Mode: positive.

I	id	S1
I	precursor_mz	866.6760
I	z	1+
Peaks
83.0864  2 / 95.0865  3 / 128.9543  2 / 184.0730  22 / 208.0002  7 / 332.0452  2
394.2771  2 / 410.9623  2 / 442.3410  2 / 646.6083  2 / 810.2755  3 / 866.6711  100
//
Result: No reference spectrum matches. No formula scored well. Retention 5.2 min.

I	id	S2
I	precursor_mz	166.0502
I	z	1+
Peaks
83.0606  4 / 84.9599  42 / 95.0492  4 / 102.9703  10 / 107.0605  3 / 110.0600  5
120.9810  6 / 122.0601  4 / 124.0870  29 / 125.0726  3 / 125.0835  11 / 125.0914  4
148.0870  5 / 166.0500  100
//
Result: The ion is C8H8NO3+. A better scan would help confirm this. Retention 5.2 min.

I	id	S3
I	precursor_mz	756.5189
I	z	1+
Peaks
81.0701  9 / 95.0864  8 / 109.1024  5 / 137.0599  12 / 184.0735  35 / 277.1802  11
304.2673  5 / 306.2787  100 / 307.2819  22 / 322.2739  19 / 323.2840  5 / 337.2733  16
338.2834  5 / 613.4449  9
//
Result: Best ion formula, uncertain: C41H75NO9P+. Retention 5.2 min.
Candidates for C41H74NO9P [M+H]+, with the chance of each: CCCCCC=CCC=CCCCCCCCC(=O)NCCOP(=O)(O)OCC(COC(C)=O)OC(=O)CCCCC=CCCCCCCCCC, p=13%; CCCCCC=CCC=CCCCCCCCC(=O)NCCOP(=O)(O)OCC(COC(=O)CCCCC=CCCCCCCCCC)OC(C)=O, p=7%; CCCCC=CCCCCCCCC(=O)OC(COC(=O)CCC)COP(=O)(O)OCCNC(=O)CCCCCCCC=CCC=CCCCCC, p=7%; CCCCC=CCCCCCCCC(=O)OCC(COP(=O)(O)OCCNC(=O)CCCCCCCC=CCC=CCCCCC)OC(=O)CCC, p=3%; something else, p=70%
Peak formulas, by exact mass: 81.0701: C6H9+; 95.0864: C7H11+; 137.0599: C8H9O2+; 184.0735: C5H15NO4P+; 277.1802: C17H25O3+; 306.2787: C20H36NO+; 322.2739: C20H36NO2+; 337.2733: C21H37O3+

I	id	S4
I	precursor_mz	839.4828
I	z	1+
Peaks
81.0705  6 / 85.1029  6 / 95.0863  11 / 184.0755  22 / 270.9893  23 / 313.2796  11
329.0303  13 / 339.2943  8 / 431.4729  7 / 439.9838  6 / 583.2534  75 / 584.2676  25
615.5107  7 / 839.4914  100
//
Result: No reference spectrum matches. No formula scored well. Retention 5.3 min.

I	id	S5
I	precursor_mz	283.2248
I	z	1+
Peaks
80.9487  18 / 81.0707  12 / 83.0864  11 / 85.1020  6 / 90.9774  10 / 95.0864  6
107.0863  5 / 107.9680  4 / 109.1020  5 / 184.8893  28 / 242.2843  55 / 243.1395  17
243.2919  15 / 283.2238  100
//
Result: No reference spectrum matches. No formula scored well. Retention 5.3 min.

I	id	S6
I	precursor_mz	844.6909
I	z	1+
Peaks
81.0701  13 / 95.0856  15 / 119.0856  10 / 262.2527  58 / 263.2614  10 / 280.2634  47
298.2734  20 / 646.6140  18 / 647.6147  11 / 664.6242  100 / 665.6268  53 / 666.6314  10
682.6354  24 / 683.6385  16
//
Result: Tentatively the lipid HexCer 42:1;O4 (C48H93NO10, [M+H]+). Retention 5.3 min.
Peak formulas, by exact mass: 81.0701: C6H9+; 95.0856: C7H11+; 119.0856: C9H11+; 262.2527: C18H32N+; 280.2634: C18H34NO+; 298.2734: C18H36NO2+; 646.6140: C42H80NO3+ (loss of C6H14O7); 647.6147: C46H79O+ (loss of C2H15NO9); 664.6242: C42H82NO4+ (loss of C6H12O6); 665.6268: C46H81O2+ (loss of C2H13NO8); 682.6354: C42H84NO5+ (loss of C6H10O5)

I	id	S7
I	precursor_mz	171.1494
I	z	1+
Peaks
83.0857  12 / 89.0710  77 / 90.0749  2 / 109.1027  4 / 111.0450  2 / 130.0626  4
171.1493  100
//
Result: Likely formula C9H18N2O ([M+H]+, ion C9H19N2O+). Retention 5.3 min.
Candidates for C9H18N2O [M+H]+, with the chance of each: 3-Cyclohexyl-1,1-dimethylurea, CN(C)C(=O)NC1CCCCC1, p=19%; 1-Cyclohexyl-3-ethylurea, CCNC(=O)NC1CCCCC1, p=5%; something else, p=76%
Peak formulas, by exact mass: 83.0857: C6H11+ (loss of C3H8N2O); 89.0710: C3H9N2O+ (loss of C6H10); 171.1493: precursor

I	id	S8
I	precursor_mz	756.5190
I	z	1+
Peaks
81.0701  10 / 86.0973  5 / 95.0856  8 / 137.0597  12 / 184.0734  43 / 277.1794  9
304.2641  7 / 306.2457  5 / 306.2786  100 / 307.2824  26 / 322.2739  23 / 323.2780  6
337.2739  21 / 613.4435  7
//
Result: Best ion formula, uncertain: C41H75NO9P+. Retention 5.4 min.
Candidates for C41H74NO9P [M+H]+, with the chance of each: CCCCCC=CCC=CCCCCCCCC(=O)NCCOP(=O)(O)OCC(COC(C)=O)OC(=O)CCCCC=CCCCCCCCCC, p=13%; CCCCCC=CCC=CCCCCCCCC(=O)NCCOP(=O)(O)OCC(COC(=O)CCCCC=CCCCCCCCCC)OC(C)=O, p=7%; CCCCC=CCCCCCCCC(=O)OC(COC(=O)CCC)COP(=O)(O)OCCNC(=O)CCCCCCCC=CCC=CCCCCC, p=7%; CCCCC=CCCCCCCCC(=O)OCC(COP(=O)(O)OCCNC(=O)CCCCCCCC=CCC=CCCCCC)OC(=O)CCC, p=3%; something else, p=70%
Peak formulas, by exact mass: 81.0701: C6H9+; 86.0973: C5H12N+; 95.0856: C7H11+; 137.0597: C8H9O2+; 184.0734: C5H15NO4P+; 277.1794: C17H25O3+; 304.2641: C20H34NO+; 306.2786: C20H36NO+; 322.2739: C20H36NO2+; 337.2739: C21H37O3+

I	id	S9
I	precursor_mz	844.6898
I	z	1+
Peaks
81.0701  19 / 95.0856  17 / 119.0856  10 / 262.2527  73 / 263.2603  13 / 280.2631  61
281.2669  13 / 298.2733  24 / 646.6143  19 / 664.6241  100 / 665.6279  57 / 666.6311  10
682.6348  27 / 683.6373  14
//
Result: Tentatively the lipid HexCer 42:1;O4 (C48H93NO10, [M+H]+). Retention 5.4 min.
Peak formulas, by exact mass: 81.0701: C6H9+; 95.0856: C7H11+; 119.0856: C9H11+; 262.2527: C18H32N+; 280.2631: C18H34NO+; 298.2733: C18H36NO2+; 646.6143: C42H80NO3+ (loss of C6H14O7); 664.6241: C42H82NO4+ (loss of C6H12O6); 682.6348: C42H84NO5+ (loss of C6H10O5); 683.6373: C46H83O3+ (loss of C2H11NO7)

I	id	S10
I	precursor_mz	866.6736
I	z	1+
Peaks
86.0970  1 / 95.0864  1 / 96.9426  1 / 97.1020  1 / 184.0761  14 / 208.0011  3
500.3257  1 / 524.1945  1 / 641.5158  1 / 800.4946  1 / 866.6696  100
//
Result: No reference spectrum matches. No formula scored well. Retention 5.4 min.

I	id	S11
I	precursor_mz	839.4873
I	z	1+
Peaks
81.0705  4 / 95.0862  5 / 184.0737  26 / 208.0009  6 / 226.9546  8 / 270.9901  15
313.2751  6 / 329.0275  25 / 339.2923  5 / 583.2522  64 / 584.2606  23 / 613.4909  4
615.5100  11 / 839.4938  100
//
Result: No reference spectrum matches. No formula scored well. Retention 5.4 min.

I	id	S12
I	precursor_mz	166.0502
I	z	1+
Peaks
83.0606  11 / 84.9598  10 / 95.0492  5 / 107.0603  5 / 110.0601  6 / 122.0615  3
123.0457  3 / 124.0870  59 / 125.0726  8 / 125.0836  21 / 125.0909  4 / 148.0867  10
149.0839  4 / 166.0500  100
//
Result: The ion is C8H8NO3+. A better scan would help confirm this. Retention 5.4 min.

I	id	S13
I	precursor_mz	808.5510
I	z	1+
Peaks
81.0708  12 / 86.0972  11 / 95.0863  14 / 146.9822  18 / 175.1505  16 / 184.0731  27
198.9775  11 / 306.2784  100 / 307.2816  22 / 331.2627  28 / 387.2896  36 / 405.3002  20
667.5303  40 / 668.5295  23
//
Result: Best ion formula, uncertain: C45H79NO9P+. Retention 5.4 min.
Peak formulas, by exact mass: 81.0708: C6H9+; 86.0972: C5H12N+; 95.0863: C7H11+; 184.0731: C5H15NO4P+; 306.2784: C20H36NO+; 331.2627: C22H35O2+; 387.2896: C25H39O3+; 405.3002: C25H41O4+; 667.5303: C43H71O5+ (loss of C2H8NO4P); 668.5295: C43H73O3P+•

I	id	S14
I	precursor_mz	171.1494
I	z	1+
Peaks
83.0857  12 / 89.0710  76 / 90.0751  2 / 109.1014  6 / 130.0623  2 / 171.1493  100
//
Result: Likely formula C9H18N2O ([M+H]+, ion C9H19N2O+). Retention 5.4 min.
Candidates for C9H18N2O [M+H]+, with the chance of each: 3-Cyclohexyl-1,1-dimethylurea, CN(C)C(=O)NC1CCCCC1, p=19%; 1-Cyclohexyl-3-ethylurea, CCNC(=O)NC1CCCCC1, p=5%; something else, p=76%
Peak formulas, by exact mass: 83.0857: C6H11+ (loss of C3H8N2O); 89.0710: C3H9N2O+ (loss of C6H10); 109.1014: C8H13+ (loss of CH6N2O); 171.1493: precursor

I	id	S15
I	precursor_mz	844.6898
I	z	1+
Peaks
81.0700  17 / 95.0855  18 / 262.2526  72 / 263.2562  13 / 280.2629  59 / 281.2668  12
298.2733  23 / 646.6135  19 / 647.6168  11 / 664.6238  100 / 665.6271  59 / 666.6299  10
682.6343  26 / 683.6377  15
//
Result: Tentatively the lipid HexCer 42:1;O4 (C48H93NO10, [M+H]+). Retention 5.5 min.
Peak formulas, by exact mass: 81.0700: C6H9+; 95.0855: C7H11+; 262.2526: C18H32N+; 280.2629: C18H34NO+; 298.2733: C18H36NO2+; 646.6135: C42H80NO3+ (loss of C6H14O7); 647.6168: C46H79O+ (loss of C2H15NO9); 664.6238: C42H82NO4+ (loss of C6H12O6); 665.6271: C46H81O2+ (loss of C2H13NO8); 682.6343: C42H84NO5+ (loss of C6H10O5); 683.6377: C46H83O3+ (loss of C2H11NO7)

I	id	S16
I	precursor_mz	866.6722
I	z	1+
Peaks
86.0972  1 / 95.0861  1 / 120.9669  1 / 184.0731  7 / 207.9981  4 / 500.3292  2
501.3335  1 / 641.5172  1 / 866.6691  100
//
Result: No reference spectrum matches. No formula scored well. Retention 5.5 min.

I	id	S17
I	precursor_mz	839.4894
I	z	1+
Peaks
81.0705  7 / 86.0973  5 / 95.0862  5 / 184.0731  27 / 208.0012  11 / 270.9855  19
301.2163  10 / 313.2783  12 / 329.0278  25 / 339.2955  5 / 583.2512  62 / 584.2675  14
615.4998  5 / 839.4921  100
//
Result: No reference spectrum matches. No formula scored well. Retention 5.5 min.

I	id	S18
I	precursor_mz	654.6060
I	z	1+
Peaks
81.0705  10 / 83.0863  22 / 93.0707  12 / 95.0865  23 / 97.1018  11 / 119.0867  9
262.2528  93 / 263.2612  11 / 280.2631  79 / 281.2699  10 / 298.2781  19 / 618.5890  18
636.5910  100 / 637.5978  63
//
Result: Likely formula C40H79NO5 ([M+H]+, ion C40H80NO5+). Class: Sphingolipids. Retention 5.6 min.
Peak formulas, by exact mass: 81.0705: C6H9+; 83.0863: C6H11+; 93.0707: C7H9+; 95.0865: C7H11+; 97.1018: C7H13+; 262.2528: C18H32N+; 280.2631: C18H34NO+; 636.5910: C40H78NO4+ (loss of H2O)

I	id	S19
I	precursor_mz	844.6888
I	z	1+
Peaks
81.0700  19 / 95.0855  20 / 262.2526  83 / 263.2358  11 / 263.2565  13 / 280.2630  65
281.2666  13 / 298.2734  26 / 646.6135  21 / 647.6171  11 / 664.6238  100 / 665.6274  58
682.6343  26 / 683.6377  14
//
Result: Tentatively the lipid HexCer 42:1;O4 (C48H93NO10, [M+H]+). Retention 5.6 min.
Peak formulas, by exact mass: 81.0700: C6H9+; 95.0855: C7H11+; 262.2526: C18H32N+; 263.2358: C18H31O+; 280.2630: C18H34NO+; 298.2734: C18H36NO2+; 646.6135: C42H80NO3+ (loss of C6H14O7); 664.6238: C42H82NO4+ (loss of C6H12O6); 665.6274: C46H81O2+ (loss of C2H13NO8); 682.6343: C42H84NO5+ (loss of C6H10O5); 683.6377: C46H83O3+ (loss of C2H11NO7)

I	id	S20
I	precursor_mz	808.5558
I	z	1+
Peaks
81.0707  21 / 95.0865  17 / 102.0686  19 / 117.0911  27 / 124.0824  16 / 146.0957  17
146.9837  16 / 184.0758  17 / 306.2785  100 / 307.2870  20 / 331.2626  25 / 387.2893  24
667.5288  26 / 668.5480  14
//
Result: Best ion formula, uncertain: C45H79NO9P+. Retention 5.6 min.
Peak formulas, by exact mass: 81.0707: C6H9+; 95.0865: C7H11+; 117.0911: C6H13O2+; 146.0957: C10H12N+; 146.9837: C4H4O4P+; 184.0758: C12H10NO+; 306.2785: C20H36NO+; 331.2626: C22H35O2+; 387.2893: C25H39O3+; 667.5288: C43H71O5+ (loss of C2H8NO4P)

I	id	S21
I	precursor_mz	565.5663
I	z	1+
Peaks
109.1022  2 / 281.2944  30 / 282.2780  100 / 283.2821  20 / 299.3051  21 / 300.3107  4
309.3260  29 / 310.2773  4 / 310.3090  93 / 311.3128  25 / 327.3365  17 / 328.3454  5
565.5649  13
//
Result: [M+H]+ of C36H72N2O2; probably N-[2-(hexadecanoylamino)ethyl]octadecanamide, CCCCCCCCCCCCCCCCCC(=O)NCCNC(=O)CCCCCCCCCCCCCCC or a near isomer. Class: Fatty Acyls. Retention 5.6 min.
Candidates for C36H72N2O2 [M+H]+, with the chance of each: N-[2-(hexadecanoylamino)ethyl]octadecanamide, CCCCCCCCCCCCCCCCCC(=O)NCCNC(=O)CCCCCCCCCCCCCCC, p=73%; something else, p=27%
Peak formulas, by exact mass: 281.2944: C18H37N2+; 282.2780: C18H36NO+; 299.3051: C18H39N2O+; 309.3260: C20H41N2+; 310.3090: C20H40NO+; 327.3365: C20H43N2O+; 565.5649: precursor

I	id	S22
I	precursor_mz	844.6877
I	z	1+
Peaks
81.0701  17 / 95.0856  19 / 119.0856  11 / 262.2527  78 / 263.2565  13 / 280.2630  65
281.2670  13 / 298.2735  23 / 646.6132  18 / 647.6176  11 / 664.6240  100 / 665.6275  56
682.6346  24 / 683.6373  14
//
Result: Tentatively the lipid HexCer 42:1;O4 (C48H93NO10, [M+H]+). Retention 5.7 min.
Peak formulas, by exact mass: 81.0701: C6H9+; 95.0856: C7H11+; 119.0856: C9H11+; 262.2527: C18H32N+; 280.2630: C18H34NO+; 298.2735: C18H36NO2+; 646.6132: C42H80NO3+ (loss of C6H14O7); 664.6240: C42H82NO4+ (loss of C6H12O6); 665.6275: C46H81O2+ (loss of C2H13NO8); 682.6346: C42H84NO5+ (loss of C6H10O5); 683.6373: C46H83O3+ (loss of C2H11NO7)

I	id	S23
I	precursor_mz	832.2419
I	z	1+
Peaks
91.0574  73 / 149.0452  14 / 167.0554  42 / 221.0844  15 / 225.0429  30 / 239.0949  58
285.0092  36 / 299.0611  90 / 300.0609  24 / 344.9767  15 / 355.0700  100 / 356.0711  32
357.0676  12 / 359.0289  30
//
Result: Reads as siloxane background ion. Retention 5.7 min.

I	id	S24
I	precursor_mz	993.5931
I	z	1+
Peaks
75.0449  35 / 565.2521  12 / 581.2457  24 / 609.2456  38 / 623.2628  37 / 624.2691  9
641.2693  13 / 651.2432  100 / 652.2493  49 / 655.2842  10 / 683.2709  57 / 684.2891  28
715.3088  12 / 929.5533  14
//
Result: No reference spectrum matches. No formula scored well. Retention 5.7 min.

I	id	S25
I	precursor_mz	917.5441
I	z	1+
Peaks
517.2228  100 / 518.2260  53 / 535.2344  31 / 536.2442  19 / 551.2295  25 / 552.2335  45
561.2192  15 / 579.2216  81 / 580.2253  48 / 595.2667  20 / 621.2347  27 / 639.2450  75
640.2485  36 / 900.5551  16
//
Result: Likely formula C55H72N4O8 ([M+H]+, ion C55H73N4O8+). Class: Tetrapyrroles and derivatives. Retention 5.7 min.
Candidates for C55H72N4O8 [M+H]+, with the chance of each: C=CC1=C(C)C2=NC1=CC1=NC(=C(CC)C1=CO)C=C1N=C3C(=C1C)C(=O)OC(O)(C(=O)OC)C3=C1NC(=C2)C(C)C1CCC(=O)OCC=C(C)CCCC(C)CCCC(C)CCCC(C)C, p=30%; something else, p=70%
Peak formulas, by exact mass: 518.2260: C29H32N3O6+; 536.2442: C34H34NO5+; 551.2295: C32H31N4O5+; 552.2335: C29H34N3O8+; 579.2216: C33H31N4O6+; 595.2667: C37H39O7+; 621.2347: C35H33N4O7+; 639.2450: C35H35N4O8+

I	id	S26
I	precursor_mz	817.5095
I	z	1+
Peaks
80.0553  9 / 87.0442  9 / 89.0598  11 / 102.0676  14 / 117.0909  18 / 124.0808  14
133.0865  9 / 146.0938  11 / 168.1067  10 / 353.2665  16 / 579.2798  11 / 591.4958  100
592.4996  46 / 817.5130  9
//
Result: Likely the lipid SQDG 32:0 (C41H78O12S, [M+Na]+). This ion alone may not settle the call. Retention 5.7 min.
Peak formulas, by exact mass: 87.0442: C4H7O2+; 117.0909: C6H13O2+; 353.2665: C19H38NaO4+; 579.2798: C25H48NaO11S+; 817.5130: precursor

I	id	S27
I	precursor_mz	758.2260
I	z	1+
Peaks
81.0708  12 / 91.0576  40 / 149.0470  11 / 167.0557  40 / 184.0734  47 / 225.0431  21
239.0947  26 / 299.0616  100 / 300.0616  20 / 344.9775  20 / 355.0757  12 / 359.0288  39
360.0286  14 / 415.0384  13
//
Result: Reads as siloxane background ion. Retention 5.8 min.

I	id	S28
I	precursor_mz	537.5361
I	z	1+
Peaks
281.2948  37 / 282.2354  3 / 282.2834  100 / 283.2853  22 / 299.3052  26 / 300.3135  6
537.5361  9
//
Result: The ion is C34H69N2O2+. A better scan would help confirm this. Much of the strong signal is not assigned to this ion. Retention 5.8 min.

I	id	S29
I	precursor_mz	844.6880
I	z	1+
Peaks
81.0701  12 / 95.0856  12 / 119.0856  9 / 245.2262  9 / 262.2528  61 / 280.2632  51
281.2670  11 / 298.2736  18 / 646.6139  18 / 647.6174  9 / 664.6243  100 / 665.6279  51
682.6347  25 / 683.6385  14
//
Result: Tentatively the lipid HexCer 42:1;O4 (C48H93NO10, [M+H]+). Retention 5.8 min.
Peak formulas, by exact mass: 81.0701: C6H9+; 95.0856: C7H11+; 119.0856: C9H11+; 245.2262: C18H29+; 262.2528: C18H32N+; 280.2632: C18H34NO+; 298.2736: C18H36NO2+; 646.6139: C42H80NO3+ (loss of C6H14O7); 664.6243: C42H82NO4+ (loss of C6H12O6); 682.6347: C42H84NO5+ (loss of C6H10O5)

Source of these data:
Sample origin: Zea mays with Bacillus subtilis
Instrument: Q-Exactive
Preparation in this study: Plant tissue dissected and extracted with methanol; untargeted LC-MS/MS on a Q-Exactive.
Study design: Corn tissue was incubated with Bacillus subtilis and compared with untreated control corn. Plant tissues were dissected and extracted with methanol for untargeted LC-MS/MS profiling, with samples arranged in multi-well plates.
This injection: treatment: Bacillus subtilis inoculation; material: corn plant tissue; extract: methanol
Project: Corn-Bacillus Interaction V
Accession: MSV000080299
